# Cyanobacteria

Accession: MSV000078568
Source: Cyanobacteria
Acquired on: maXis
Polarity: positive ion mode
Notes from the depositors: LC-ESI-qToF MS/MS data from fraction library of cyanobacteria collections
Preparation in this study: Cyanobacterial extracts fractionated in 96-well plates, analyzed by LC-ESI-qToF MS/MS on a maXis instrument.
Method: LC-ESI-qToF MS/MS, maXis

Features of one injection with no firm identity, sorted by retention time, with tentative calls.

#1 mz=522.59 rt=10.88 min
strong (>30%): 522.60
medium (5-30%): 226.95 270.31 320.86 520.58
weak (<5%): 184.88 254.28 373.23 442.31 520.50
Best ion formula, uncertain: C36H76N+.

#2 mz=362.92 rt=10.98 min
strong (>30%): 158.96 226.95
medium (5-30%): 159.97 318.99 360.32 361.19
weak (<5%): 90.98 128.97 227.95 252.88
Reads as inorganic or metal-containing ion. (p = 0.80)

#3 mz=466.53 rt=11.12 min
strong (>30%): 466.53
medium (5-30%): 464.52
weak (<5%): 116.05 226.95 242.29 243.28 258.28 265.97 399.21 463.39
Best ion formula, uncertain: C32H68N+. This scan alone may not settle the call.

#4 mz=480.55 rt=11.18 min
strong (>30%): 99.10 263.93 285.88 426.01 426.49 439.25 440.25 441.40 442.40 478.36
Best ion formula, uncertain: C33H70N+. This scan alone may not settle the call.

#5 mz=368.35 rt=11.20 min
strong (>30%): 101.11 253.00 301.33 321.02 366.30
Best ion formula, uncertain: C23H46NO2+. This scan alone may not settle the call.

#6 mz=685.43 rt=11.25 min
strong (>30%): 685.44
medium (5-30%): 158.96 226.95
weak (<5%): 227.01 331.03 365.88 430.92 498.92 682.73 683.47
Best ion formula, uncertain: C42H63NaO4P+. This ion alone may not settle the call.

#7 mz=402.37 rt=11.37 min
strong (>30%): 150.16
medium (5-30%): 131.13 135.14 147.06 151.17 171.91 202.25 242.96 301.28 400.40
Best ion formula, uncertain: C27H48NO+. This scan alone may not settle the call.

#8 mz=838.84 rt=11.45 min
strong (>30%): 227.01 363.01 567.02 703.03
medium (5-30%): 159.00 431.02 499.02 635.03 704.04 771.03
Reads as salt cluster ion (C12H8O20F6Na11+). This scan alone may not settle the call. (p = 0.91)

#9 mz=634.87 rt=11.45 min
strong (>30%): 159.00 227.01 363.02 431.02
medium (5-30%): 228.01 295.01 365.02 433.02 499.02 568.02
Reads as inorganic or metal-containing ion. This scan alone may not settle the call. (p = 0.56)

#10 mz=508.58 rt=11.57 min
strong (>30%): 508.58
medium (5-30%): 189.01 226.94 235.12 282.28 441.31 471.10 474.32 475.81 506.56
Best ion formula, uncertain: C35H74N+. This scan alone may not settle the call.

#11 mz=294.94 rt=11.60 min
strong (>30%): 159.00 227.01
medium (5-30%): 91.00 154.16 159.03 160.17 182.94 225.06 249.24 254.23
Reads as inorganic or metal-containing ion. This scan alone may not settle the call. (p = 0.68)

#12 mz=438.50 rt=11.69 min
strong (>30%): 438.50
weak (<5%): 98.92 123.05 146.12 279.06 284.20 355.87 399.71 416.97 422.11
Best ion formula, uncertain: C30H64N+. This scan alone may not settle the call.

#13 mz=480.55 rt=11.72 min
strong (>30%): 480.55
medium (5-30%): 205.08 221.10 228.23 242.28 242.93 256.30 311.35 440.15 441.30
Best ion formula, uncertain: C33H70N+. This scan alone may not settle the call.

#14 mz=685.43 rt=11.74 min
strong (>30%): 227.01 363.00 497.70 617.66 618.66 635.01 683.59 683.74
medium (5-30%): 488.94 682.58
Best ion formula, uncertain: C42H63NaO4P+. This ion alone may not settle the call.

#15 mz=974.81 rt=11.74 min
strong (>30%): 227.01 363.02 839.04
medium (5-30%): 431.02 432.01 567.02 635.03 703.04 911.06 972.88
Best ion formula, uncertain: C63H108NO6+. This scan alone may not settle the call.

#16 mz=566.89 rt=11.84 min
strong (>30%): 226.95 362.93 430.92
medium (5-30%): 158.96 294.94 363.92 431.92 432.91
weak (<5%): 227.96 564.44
Reads as inorganic or metal-containing ion. (p = 0.80)

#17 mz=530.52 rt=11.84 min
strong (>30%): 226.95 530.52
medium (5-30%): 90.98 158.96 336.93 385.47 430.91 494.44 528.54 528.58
Best ion formula, uncertain: C34H69NNaO+. This ion alone may not settle the call.

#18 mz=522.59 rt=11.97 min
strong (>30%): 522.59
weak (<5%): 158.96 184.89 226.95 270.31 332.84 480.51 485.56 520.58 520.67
Best ion formula, uncertain: C36H76N+. This scan alone may not settle the call.

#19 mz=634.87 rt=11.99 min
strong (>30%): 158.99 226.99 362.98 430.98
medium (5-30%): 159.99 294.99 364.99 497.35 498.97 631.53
Reads as inorganic or metal-containing ion. This scan alone may not settle the call. (p = 0.70)

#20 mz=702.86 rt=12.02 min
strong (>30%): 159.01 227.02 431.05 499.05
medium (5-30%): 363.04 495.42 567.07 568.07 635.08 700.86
Reads as salt cluster ion (C10H6O16F6Na9+). This scan alone may not settle the call. (p = 0.75)

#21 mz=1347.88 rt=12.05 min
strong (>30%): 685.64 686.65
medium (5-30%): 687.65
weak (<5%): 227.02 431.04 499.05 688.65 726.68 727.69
Best ion formula, uncertain: C84H126NaO8P2+. This ion alone may not settle the call.

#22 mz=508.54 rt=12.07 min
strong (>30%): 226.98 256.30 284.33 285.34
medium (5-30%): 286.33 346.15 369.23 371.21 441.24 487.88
Best ion formula, uncertain: C34H70NO+. This scan alone may not settle the call.

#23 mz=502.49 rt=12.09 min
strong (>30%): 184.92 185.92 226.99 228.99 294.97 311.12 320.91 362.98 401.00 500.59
Best ion formula, uncertain: C32H65NNaO+. This ion alone may not settle the call.

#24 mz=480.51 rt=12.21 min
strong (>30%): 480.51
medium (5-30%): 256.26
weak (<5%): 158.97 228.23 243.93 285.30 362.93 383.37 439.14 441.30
Best ion formula, uncertain: C32H66NO+. This scan alone may not settle the call.

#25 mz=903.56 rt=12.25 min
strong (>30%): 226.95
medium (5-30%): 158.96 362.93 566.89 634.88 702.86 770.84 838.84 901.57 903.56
Best ion formula, uncertain: C55H75N4O7+. This scan alone may not settle the call.

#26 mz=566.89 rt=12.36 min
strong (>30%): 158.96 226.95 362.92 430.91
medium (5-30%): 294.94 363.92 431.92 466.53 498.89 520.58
Reads as inorganic or metal-containing ion. (p = 0.80)

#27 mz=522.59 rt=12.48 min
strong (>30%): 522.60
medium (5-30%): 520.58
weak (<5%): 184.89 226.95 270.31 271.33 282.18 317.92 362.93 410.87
Best ion formula, uncertain: C36H76N+. This scan alone may not settle the call.

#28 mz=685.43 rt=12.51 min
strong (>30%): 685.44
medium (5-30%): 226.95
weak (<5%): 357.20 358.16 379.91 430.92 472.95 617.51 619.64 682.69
Best ion formula, uncertain: C42H63NaO4P+. This ion alone may not settle the call.

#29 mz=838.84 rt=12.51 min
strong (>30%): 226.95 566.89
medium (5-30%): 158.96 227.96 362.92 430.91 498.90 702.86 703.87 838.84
Reads as salt cluster ion (C12H8O20F6Na11+). (p = 0.77)
